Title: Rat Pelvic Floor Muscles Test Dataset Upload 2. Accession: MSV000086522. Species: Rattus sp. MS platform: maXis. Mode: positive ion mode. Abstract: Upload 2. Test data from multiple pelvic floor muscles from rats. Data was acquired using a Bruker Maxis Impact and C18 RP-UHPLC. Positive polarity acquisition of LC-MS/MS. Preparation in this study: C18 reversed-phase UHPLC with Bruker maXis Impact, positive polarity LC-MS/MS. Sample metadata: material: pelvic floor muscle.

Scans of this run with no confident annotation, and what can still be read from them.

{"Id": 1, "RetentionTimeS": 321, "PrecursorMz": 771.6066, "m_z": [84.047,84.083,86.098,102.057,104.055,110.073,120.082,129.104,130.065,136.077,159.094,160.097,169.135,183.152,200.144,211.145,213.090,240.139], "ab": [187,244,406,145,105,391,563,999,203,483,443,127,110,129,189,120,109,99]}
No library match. Formula: undetermined.

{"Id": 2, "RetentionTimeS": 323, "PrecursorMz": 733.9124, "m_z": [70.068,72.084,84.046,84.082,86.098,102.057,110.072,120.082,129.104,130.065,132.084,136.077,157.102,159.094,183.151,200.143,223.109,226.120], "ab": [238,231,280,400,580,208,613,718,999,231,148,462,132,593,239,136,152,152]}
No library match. Formula: undetermined. Fragments with one fitting formula: 157.102 C12H13+.

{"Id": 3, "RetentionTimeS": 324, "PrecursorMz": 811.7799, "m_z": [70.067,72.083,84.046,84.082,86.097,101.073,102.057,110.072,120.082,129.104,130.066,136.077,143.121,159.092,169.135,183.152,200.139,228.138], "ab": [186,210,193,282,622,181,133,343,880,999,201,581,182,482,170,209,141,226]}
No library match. Formula: undetermined.

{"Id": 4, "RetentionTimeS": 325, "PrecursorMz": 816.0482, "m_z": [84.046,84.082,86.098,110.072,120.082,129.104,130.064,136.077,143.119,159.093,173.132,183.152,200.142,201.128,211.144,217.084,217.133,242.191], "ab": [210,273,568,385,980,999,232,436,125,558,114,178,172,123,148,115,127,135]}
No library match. Formula: undetermined. Fragments with one fitting formula: 173.132 C13H17+.

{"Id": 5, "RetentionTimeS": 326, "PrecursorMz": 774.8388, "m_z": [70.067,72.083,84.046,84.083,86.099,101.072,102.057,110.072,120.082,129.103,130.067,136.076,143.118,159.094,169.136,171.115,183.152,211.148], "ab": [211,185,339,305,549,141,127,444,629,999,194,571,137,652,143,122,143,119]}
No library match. Formula: undetermined.

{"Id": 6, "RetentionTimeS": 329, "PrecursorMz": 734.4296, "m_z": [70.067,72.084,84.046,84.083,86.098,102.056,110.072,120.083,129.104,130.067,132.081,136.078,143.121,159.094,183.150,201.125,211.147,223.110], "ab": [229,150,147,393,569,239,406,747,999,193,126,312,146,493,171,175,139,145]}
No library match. Formula: undetermined. Fragments with one fitting formula: 132.081 C9H10N+.

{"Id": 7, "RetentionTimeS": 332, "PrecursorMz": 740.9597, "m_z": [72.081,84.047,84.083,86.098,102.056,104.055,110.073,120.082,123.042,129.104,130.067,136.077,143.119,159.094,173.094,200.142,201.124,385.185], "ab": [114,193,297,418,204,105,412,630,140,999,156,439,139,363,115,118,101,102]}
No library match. Formula: undetermined. Fragments with one fitting formula: 72.081 C4H10N+.

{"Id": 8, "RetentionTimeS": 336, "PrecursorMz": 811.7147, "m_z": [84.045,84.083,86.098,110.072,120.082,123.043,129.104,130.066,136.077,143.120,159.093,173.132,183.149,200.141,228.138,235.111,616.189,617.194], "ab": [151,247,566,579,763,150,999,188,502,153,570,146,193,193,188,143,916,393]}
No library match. Formula: undetermined. Fragments with one fitting formula: 173.132 C13H17+, 84.045 C4H6NO+.

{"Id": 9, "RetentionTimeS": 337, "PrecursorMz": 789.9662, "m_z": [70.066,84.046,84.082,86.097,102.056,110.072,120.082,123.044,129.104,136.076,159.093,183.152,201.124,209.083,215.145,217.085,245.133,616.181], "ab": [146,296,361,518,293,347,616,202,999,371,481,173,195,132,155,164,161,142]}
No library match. Formula: undetermined. Fragments with one fitting formula: 70.066 C4H8N+.

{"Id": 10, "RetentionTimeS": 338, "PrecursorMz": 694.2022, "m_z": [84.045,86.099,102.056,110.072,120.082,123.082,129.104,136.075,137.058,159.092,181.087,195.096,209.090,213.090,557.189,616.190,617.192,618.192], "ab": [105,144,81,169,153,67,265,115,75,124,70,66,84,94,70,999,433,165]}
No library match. Formula: undetermined. Fragments with one fitting formula: 102.056 C4H8NO2+, 84.045 C4H6NO+.

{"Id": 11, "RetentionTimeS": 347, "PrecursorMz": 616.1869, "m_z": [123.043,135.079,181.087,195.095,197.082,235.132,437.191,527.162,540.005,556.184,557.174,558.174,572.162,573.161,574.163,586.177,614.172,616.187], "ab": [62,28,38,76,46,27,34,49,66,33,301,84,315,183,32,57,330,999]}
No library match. Formula: undetermined. Losses from the precursor: CH2O to 586.177.

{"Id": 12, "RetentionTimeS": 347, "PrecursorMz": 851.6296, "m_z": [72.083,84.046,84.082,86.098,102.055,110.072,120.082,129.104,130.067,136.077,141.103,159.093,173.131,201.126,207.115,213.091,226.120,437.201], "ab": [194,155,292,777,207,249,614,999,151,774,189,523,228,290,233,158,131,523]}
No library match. Formula: undetermined. Fragments with one fitting formula: 102.055 C4H8NO2+.

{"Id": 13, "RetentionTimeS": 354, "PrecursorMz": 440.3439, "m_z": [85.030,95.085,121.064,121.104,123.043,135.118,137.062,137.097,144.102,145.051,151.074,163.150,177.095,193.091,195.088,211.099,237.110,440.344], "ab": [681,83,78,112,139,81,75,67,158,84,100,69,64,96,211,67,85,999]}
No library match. Formula: undetermined. Fragments with one fitting formula: 144.102 C7H14NO2+, 95.085 C7H11+.

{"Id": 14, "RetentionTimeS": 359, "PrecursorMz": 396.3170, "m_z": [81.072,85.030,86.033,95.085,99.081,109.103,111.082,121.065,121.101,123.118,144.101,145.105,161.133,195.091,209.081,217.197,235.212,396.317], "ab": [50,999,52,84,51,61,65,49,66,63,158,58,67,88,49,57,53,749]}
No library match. Formula: undetermined. Fragments with one fitting formula: 161.133 C12H17+, 121.101 C9H13+, 95.085 C7H11+.

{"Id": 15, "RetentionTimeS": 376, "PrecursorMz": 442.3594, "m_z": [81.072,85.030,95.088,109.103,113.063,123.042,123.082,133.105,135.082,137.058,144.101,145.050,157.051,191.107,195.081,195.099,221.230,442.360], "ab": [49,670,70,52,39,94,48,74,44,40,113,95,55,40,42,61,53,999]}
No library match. Formula: undetermined.

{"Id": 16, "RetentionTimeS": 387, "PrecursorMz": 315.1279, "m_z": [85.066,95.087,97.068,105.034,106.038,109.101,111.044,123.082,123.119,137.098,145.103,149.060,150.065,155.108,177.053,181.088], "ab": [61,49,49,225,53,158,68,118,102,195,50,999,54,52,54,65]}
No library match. Formula: undetermined. Fragments with one fitting formula: 111.044 C6H7O2+, 109.101 C8H13+, 85.066 C5H9O+.

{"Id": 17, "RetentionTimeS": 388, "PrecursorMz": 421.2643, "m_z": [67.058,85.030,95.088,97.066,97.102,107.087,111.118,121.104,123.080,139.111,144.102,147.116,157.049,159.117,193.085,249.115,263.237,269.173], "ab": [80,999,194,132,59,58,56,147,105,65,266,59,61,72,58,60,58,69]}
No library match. Formula: undetermined. Fragments with one fitting formula: 159.117 C12H15+, 147.116 C11H15+, 144.102 C7H14NO2+, 97.102 C7H13+.

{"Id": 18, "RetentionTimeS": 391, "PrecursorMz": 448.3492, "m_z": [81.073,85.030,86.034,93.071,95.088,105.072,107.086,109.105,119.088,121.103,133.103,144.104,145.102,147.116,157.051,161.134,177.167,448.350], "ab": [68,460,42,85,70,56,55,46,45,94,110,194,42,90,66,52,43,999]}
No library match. Formula: undetermined. Fragments with one fitting formula: 147.116 C11H15+, 107.086 C8H11+.

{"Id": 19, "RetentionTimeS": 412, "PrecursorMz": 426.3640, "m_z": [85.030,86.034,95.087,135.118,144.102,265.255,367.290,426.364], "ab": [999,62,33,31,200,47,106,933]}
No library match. Formula: undetermined. Losses from the precursor: C3H9N to 367.290. Fragments with one fitting formula: 144.102 C7H14NO2+.

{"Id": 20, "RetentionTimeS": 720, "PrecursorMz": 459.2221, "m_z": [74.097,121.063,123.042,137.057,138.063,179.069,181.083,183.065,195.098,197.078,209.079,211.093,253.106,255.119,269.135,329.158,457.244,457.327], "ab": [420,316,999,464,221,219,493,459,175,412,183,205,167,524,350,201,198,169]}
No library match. Tentative formulas, best first: C23H31N4O6+, score 0.09. Fragments with one fitting formula: 74.097 C4H12N+.
